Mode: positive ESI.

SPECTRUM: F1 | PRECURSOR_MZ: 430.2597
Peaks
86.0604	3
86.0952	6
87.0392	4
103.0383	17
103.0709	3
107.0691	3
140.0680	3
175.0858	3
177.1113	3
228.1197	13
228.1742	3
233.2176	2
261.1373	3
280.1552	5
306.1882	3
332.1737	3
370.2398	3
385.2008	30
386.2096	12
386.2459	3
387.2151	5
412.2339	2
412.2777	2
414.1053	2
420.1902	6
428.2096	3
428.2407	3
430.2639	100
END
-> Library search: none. No formula scored well. Neutral losses: C2H7N to 385.2008. By mass alone: 107.0691 C4H11O3+, 103.0383 C4H7O3+, 86.0952 C5H12N+, 86.0604 C4H8NO+. Retention 151 s.

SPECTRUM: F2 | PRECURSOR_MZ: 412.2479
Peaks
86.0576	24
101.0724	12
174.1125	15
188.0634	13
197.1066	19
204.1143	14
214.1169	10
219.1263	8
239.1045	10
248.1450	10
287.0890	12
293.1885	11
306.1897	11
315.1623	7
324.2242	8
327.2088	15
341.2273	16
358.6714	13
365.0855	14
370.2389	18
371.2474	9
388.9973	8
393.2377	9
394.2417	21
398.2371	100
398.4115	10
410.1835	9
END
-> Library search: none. No formula scored well. Neutral losses: C2H2O to 370.2389. By mass alone: 101.0724 C4H9N2O+. Retention 151 s.

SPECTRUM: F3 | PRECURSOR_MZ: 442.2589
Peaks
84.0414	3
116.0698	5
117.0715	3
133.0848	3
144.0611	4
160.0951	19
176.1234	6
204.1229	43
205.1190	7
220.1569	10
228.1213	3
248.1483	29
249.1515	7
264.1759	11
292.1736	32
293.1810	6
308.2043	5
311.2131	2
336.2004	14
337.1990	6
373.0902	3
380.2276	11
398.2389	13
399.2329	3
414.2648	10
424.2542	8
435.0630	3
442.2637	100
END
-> Best ion formula, uncertain: C19H40NO10+. This scan alone may not settle the call. Estimated probability 0.73. Retention 151 s.
Peak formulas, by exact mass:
116.0698: C5H10NO2+
117.0715: C9H9+
133.0848: C6H13O3+
160.0951: C7H14NO3+
204.1229: C9H18NO4+
228.1213: C11H18NO4+
248.1483: C11H22NO5+
292.1736: C13H26NO6+
308.2043: C14H30NO6+
336.2004: C15H30NO7+
380.2276: C17H34NO8+
398.2389: C17H36NO9+
414.2648: C18H40NO9+
424.2542: C19H38NO9+
442.2637: C19H40NO10+ precursor
Chance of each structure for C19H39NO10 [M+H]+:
O=CN(CCOCCOCCOCCO)CCOCCOCCOCCOCCO (in silico) (12%)
none of these (88%)

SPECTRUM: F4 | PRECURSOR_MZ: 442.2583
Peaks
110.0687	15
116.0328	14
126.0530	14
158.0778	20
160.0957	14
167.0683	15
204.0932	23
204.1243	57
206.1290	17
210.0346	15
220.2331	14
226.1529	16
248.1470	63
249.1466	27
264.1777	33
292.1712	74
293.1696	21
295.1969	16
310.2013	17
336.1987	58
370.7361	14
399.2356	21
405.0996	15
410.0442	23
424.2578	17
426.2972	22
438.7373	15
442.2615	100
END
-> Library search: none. No formula scored well. By mass alone: 116.0328 C4H6NO3+. Retention 153 s.

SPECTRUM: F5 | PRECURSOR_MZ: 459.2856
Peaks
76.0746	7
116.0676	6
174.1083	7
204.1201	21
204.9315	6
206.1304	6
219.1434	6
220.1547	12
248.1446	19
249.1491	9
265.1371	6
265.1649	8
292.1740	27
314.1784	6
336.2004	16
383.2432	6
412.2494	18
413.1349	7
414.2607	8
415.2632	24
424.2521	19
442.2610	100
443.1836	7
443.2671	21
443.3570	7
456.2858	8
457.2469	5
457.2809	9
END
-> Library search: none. No formula scored well. Neutral losses: NH3 to 442.2610, H2O + NH3 to 424.2521. By mass alone: 76.0746 C3H10NO+. Retention 153 s.

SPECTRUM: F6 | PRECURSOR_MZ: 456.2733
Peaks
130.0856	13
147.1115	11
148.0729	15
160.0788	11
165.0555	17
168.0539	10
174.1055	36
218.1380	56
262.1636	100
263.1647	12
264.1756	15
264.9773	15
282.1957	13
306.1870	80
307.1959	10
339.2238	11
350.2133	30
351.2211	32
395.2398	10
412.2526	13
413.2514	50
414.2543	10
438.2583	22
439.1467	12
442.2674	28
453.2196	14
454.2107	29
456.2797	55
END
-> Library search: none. Tentative formulas, best first: C27H38NO5+ (score 0.30, explains 84%). Retention 155 s.

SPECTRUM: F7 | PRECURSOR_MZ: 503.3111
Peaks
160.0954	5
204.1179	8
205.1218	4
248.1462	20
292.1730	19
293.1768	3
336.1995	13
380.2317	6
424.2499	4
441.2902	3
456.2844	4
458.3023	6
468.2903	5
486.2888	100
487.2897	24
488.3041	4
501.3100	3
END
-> Best ion formula, uncertain: C22H47O12+. This scan alone may not settle the call. Retention 158 s.

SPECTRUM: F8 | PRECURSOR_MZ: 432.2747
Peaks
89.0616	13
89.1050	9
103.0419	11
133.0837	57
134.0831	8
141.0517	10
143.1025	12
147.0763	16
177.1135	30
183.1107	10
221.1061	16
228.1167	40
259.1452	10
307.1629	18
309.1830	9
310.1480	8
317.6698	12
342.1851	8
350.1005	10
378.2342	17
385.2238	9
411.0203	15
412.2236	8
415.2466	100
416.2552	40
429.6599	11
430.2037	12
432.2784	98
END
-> Best ion formula, uncertain: C18H42NO10+. Another ion of the same compound would help confirm this. Retention 158 s.

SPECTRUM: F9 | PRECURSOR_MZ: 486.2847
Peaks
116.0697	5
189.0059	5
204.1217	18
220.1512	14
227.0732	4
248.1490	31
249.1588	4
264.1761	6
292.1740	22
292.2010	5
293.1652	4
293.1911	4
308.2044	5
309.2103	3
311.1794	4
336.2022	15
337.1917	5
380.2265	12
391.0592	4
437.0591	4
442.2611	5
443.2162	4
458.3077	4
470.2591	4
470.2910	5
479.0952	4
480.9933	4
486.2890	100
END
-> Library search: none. Tentative formulas, best first: C25H44NO6S+ (score 0.13, explains 93%). By mass alone: 116.0697 C5H10NO2+. Retention 159 s.

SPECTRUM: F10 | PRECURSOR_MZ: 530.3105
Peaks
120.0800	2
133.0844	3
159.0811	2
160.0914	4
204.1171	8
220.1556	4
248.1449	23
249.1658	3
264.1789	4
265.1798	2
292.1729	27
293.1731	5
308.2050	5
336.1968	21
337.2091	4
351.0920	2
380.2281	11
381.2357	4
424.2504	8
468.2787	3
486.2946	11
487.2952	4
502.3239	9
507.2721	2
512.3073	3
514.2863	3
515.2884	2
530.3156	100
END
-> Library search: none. Tentative formulas, best first: C27H48NO7S+ (score 0.14, explains 100%). Retention 163 s.

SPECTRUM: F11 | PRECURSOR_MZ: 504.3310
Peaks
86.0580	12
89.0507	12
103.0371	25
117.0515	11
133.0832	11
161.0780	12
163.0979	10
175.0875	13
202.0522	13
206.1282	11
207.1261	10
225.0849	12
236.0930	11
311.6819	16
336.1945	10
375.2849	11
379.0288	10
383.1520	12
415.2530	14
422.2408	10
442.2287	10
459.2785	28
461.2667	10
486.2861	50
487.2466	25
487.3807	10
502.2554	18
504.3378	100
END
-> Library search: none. No formula scored well. Neutral losses: C5H7NO3 to 375.2849. By mass alone: 103.0371 C4H7O3+. Retention 164 s.

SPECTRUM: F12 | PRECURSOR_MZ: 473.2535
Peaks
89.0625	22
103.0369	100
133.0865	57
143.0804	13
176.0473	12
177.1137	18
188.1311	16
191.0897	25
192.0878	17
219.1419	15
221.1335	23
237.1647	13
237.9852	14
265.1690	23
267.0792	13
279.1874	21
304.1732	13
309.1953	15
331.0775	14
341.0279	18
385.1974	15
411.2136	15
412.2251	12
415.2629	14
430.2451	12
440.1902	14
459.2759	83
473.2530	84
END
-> Best ion formula, uncertain: C20H41O12+. This scan alone may not settle the call. Much of the strong signal is not assigned to this ion. Retention 165 s.

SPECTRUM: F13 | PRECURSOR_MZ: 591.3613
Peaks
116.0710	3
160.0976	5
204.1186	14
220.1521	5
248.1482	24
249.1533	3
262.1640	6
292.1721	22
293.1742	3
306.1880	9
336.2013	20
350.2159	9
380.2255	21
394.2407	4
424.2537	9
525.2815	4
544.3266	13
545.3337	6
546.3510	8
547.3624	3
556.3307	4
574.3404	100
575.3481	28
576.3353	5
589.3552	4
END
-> Best ion formula, uncertain: C26H55O14+. This scan alone may not settle the call. Retention 167 s.

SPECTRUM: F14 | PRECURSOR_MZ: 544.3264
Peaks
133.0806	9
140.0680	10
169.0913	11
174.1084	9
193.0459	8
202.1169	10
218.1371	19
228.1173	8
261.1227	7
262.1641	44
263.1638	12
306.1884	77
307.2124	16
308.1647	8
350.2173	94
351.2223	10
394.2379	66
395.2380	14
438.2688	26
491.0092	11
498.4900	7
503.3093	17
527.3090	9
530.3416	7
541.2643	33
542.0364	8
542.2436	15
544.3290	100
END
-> Best ion formula, uncertain: C24H50NO12+. Another ion of the same compound would help confirm this. Estimated probability 0.58. Retention 167 s.
Peak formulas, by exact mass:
218.1371: C10H20NO4+
262.1641: C12H24NO5+
263.1638: C16H23O3+
306.1884: C14H28NO6+
307.2124: C15H31O6+
350.2173: C16H32NO7+
395.2380: C22H35O6+
438.2688: C20H40NO9+
503.3093: C22H47O12+
527.3090: C24H47O12+
544.3290: C24H50NO12+ precursor

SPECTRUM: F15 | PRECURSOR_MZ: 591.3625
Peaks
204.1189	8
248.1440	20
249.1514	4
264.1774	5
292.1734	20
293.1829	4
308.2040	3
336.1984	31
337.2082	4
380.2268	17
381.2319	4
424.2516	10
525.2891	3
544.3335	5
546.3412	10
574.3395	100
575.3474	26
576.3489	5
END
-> Best ion formula, uncertain: C26H55O14+. This scan alone may not settle the call. Retention 168 s.

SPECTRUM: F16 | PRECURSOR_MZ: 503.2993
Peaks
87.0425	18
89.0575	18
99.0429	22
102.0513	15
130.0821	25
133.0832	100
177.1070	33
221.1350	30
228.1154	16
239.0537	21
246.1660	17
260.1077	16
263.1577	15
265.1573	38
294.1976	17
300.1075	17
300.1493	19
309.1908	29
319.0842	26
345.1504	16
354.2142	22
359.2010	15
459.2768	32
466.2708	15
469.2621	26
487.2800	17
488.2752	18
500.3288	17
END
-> Ion formula C22H47O12+; adduct and structure open. This scan alone may not settle the call. Much of the strong signal is not assigned to this ion. Retention 170 s.

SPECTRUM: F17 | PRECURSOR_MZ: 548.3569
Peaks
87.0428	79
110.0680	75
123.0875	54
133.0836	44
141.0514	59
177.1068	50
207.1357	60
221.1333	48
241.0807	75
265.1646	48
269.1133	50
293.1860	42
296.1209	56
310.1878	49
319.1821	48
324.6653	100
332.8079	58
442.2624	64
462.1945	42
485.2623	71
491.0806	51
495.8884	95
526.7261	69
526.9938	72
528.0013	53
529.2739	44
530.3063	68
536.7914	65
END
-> Best ion formula, uncertain: C24H54NO12+. This scan alone may not settle the call. Retention 170 s.

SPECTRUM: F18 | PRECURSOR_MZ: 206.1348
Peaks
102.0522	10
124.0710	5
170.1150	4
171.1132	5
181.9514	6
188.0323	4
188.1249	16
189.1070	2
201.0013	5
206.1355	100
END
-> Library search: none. No formula scored well. Neutral losses: NH3 to 189.1070, H2O to 188.1249, 2 H2O to 170.1150. Retention 174 s.

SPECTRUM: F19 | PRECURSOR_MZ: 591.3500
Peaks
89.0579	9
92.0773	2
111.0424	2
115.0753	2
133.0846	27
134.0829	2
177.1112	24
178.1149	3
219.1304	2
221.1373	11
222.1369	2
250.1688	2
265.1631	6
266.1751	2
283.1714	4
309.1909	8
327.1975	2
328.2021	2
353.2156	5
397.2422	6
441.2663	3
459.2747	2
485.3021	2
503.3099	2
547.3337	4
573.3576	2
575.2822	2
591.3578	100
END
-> [M+H]+ of C26H54O14, probably HO-PEG13-OH, OCCOCCOCCOCCOCCOCCOCCOCCOCCOCCOCCOCCOCCO. Likely class: Organooxygen compounds. Estimated probability 0.86. Retention 177 s.
Peak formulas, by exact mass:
89.0579: C4H9O2+ (*CCOCCO)
111.0424: C6H7O2+
115.0753: C6H11O2+
133.0846: C6H13O3+ (*CCOCCOCCO)
177.1112: C8H17O4+ (*CCOCCOCCOCCO)
221.1373: C10H21O5+ (*CCOCCOCCOCCOCCO)
265.1631: C12H25O6+ (*CCOCCOCCOCCOCCOCCO)
309.1909: C14H29O7+ (*CCOCCOCCOCCOCCOCCOCCO)
327.1975: C14H31O8+ (*OCCOCCOCCOCCOCCOCCOCCO)
353.2156: C16H33O8+ (*CCOCCOCCOCCOCCOCCOCCOCCO)
397.2422: C18H37O9+ (*CCOCCOCCOCCOCCOCCOCCOCCOCCO)
441.2663: C20H41O10+ (*CCOCCOCCOCCOCCOCCOCCOCCOCCOCCO)
459.2747: C20H43O11+ (*OCCOCCOCCOCCOCCOCCOCCOCCOCCOCCO)
503.3099: C22H47O12+ (*OCCOCCOCCOCCOCCOCCOCCOCCOCCOCCOCCO)
547.3337: C24H51O13+
591.3578: C26H55O14+ precursor
Chance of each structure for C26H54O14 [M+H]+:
HO-PEG13-OH, OCCOCCOCCOCCOCCOCCOCCOCCOCCOCCOCCOCCOCCO (86%)
none of these (14%)

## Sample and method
Species: Homo sapiens
Acquired on: maXis
Preparation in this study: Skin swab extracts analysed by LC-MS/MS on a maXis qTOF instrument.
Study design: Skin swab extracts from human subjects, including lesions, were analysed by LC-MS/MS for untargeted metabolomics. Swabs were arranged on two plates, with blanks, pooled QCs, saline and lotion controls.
Material: skin swab extract
Title: skin swabs
MassIVE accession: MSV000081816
